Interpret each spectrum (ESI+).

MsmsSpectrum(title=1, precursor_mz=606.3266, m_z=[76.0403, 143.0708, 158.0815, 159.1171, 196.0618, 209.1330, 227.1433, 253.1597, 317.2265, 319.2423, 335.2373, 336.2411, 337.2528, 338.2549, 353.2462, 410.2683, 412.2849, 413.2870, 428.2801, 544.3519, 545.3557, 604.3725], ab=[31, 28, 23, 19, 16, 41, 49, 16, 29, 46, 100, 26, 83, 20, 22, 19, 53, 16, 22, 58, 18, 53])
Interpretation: Best ion formula, uncertain: C32H48NO10+. Elutes at 614 s.
Peak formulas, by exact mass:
428.2801 C26H38NO4+
412.2849 C26H38NO3+
337.2528 C24H33O+
335.2373 C24H31O+
319.2423 C24H31+
317.2265 C24H29+
253.1597 C18H21O+
227.1433 C16H19O+
209.1330 C16H17+
196.0618 C9H10NO4+
159.1171 C12H15+
158.0815 C7H12NO3+
76.0403 C2H6NO2+

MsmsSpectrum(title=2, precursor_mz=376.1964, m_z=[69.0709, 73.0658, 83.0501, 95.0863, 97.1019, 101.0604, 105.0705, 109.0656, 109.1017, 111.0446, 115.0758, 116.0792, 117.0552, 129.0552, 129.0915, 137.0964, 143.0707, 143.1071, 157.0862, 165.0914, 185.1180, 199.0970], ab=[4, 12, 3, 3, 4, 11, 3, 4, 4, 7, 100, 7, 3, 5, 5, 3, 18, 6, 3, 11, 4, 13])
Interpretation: Best ion formula, uncertain: C17H30NO8+. Elutes at 615 s.
Peak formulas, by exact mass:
199.0970 C10H15O4+
165.0914 C10H13O2+
143.1071 C8H15O2+
129.0915 C7H13O2+
129.0552 C6H9O3+
115.0758 C6H11O2+
111.0446 C6H7O2+
109.1017 C8H13+
101.0604 C5H9O2+
97.1019 C7H13+
73.0658 C4H9O+

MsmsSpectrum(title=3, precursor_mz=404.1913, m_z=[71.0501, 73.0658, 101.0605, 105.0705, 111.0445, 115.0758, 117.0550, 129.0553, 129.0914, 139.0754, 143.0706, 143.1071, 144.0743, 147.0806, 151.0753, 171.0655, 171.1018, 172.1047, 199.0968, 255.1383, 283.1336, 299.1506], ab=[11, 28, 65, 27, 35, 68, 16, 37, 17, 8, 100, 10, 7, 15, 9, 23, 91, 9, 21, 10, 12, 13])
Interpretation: Tentative formulas, best first: C18H30NO9+ (94% of fragment height). Under C18H30NO9+: fragments: 299.1506 C15H23O6+, 255.1383 C17H19O2+, 199.0968 C10H15O4+, 171.1018 C9H15O3+, 171.0655 C8H11O4+, 151.0753 C9H11O2+, 147.0806 C10H11O+, 143.1071 C8H15O2+, 139.0754 C8H11O2+, 129.0914 C7H13O2+, 129.0553 C6H9O3+, 117.0550 C5H9O3+, 115.0758 C6H11O2+, 111.0445 C6H7O2+, 105.0705 C8H9+, 101.0605 C5H9O2+, 73.0658 C4H9O+, 71.0501 C4H7O+. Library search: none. Elutes at 615 s.

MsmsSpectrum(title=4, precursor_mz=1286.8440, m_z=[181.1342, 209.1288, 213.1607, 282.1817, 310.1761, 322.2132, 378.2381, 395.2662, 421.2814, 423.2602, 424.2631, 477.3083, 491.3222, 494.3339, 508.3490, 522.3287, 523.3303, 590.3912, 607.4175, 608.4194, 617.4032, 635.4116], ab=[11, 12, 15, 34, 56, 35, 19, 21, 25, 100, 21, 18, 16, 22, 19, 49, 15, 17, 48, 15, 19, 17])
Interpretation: C64H112N13O14+; most likely C32H54N6O7 as [2M+NH4]+. No structure assigned. Another ion of the same compound would help confirm this. Elutes at 615 s.
Peak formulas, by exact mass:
282.1817 C14H24N3O3+
213.1607 C11H21N2O2+
209.1288 C11H17N2O2+
181.1342 C10H17N2O+

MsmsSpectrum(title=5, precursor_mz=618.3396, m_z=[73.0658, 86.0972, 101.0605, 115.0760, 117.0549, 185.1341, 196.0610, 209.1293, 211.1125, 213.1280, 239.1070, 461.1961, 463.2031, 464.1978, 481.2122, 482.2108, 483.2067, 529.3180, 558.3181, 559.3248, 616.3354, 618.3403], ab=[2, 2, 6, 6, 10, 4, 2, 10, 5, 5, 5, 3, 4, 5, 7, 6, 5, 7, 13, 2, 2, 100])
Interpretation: C32H53KNO8+; most likely C32H53NO8 as [M+K]+. No structure assigned. Likely class: Steroids and steroid derivatives. Another ion of the same compound would help confirm this. Elutes at 615 s.
Peak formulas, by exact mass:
558.3181 C30H49KNO6+ (loss of C2H4O2)
481.2122 C22H36KNO8+•
461.1961 C23H34KO7+
239.1070 C16H15O2+
213.1280 C15H17O+
211.1125 C15H15O+
196.0610 C9H10NO4+
185.1341 C14H17+
117.0549 C5H9O3+
115.0760 C6H11O2+
101.0605 C5H9O2+
86.0972 C5H12N+
73.0658 C4H9O+

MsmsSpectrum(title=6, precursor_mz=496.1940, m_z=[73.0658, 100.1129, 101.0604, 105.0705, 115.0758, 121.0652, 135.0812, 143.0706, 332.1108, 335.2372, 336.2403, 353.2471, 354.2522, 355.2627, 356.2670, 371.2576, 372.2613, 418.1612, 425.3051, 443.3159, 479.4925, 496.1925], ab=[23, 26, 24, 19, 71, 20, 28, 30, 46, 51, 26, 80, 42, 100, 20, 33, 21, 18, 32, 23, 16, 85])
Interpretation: Composition C25H31NNaO8+; not identified further. This scan alone may not settle the call. Elutes at 619 s.

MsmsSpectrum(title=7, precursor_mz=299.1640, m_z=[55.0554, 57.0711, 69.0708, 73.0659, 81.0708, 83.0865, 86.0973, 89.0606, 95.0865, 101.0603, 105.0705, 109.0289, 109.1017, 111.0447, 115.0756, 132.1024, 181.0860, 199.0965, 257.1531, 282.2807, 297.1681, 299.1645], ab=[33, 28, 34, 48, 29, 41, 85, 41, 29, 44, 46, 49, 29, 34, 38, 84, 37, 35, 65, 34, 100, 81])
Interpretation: By mass alone: 109.1017 C8H13+, 105.0705 C8H9+, 95.0865 C7H11+, 89.0606 C4H9O2+, 86.0973 C5H12N+, 83.0865 C6H11+, 81.0708 C6H9+, 73.0659 C4H9O+, 69.0708 C5H9+, 57.0711 C4H9+, 55.0554 C4H7+. No confident formula. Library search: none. Elutes at 620 s.

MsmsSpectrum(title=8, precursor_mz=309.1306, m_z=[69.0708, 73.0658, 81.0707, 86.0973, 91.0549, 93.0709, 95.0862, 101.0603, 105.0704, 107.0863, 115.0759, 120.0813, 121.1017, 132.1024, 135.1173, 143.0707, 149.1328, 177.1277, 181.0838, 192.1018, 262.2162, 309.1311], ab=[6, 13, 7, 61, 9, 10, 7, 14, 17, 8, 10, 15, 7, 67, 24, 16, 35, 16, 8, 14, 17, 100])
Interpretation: By mass alone: 149.1328 C11H17+, 135.1173 C10H15+, 121.1017 C9H13+, 107.0863 C8H11+, 105.0704 C8H9+, 95.0862 C7H11+, 93.0709 C7H9+, 91.0549 C7H7+, 86.0973 C5H12N+, 81.0707 C6H9+, 73.0658 C4H9O+, 69.0708 C5H9+. No confident formula. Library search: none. Elutes at 621 s.

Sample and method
Organism: Fusarium fujikuroi
Mass spectrometer: Q Exactive
Study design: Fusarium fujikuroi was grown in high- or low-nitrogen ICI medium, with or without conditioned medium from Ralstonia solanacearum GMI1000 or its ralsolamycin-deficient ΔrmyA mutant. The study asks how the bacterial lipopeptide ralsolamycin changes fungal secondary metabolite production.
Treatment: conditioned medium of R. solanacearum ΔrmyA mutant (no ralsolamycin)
Material: culture extract
Medium: high-nitrogen ICI medium (60 mM NH4NO3)
Title: Fusarium
Repository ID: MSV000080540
